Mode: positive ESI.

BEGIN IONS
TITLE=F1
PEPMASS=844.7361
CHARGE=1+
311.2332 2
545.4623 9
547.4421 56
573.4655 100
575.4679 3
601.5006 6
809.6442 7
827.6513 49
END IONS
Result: Ion formula probably C53H98NO6+. Much of the strong signal is not assigned to this ion. Eluted at 1595 s.

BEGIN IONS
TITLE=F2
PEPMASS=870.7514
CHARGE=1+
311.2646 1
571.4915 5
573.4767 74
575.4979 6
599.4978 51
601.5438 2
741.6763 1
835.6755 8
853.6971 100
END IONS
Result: Ion formula C55H100NO6+; adduct and structure open. Eluted at 1600 s.

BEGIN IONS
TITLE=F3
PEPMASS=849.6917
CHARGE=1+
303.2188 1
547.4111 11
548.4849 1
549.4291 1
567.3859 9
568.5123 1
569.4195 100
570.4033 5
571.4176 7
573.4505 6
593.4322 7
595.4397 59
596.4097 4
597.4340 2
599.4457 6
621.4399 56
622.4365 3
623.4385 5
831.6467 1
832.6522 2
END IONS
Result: Ion formula C53H94NaO6+; adduct and structure open. A better scan would help confirm this. Eluted at 1600 s.

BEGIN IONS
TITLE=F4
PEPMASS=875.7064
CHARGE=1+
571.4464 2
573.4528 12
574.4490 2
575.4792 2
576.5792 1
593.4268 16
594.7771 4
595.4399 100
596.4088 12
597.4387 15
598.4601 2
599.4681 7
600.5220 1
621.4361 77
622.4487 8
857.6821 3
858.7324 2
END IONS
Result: Ion formula C55H96NaO6+; adduct and structure open. A better scan would help confirm this. Eluted at 1602 s.

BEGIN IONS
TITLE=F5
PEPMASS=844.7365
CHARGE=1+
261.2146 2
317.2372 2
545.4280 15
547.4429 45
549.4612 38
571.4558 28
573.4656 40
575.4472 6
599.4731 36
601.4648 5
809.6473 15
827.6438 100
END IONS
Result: Ion formula C53H98NO6+; adduct and structure open. A better scan would help confirm this. Much of the strong signal is not assigned to this ion. Eluted at 1604 s.

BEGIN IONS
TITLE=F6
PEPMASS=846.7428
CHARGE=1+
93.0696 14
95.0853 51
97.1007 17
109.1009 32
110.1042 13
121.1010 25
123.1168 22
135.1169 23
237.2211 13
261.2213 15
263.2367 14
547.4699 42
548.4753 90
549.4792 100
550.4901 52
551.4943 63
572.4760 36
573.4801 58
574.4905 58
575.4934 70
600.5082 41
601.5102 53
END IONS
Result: Ion formula C53H98NO6+; adduct and structure open. What was isolated is the M+2 isotope of that ion. Eluted at 1604 s.

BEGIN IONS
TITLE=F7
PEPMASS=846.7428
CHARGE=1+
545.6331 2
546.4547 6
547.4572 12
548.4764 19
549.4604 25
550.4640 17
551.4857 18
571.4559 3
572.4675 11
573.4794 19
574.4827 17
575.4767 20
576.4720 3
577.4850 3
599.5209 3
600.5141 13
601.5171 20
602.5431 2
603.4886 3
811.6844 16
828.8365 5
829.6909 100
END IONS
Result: Ion formula C53H98NO6+; adduct and structure open. What was isolated is the M+2 isotope of that ion. Eluted at 1604 s.

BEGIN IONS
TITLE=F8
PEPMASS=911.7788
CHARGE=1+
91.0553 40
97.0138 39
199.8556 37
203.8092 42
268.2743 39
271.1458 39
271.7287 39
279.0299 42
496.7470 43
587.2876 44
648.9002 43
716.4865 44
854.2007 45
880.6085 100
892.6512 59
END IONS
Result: Ion formula probably C57H103N2O6+. Another ion of the same compound would help confirm this. Eluted at 1605 s.

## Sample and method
Organism: Homo sapiens
Mass spectrometer: LTQ Velos ETD
This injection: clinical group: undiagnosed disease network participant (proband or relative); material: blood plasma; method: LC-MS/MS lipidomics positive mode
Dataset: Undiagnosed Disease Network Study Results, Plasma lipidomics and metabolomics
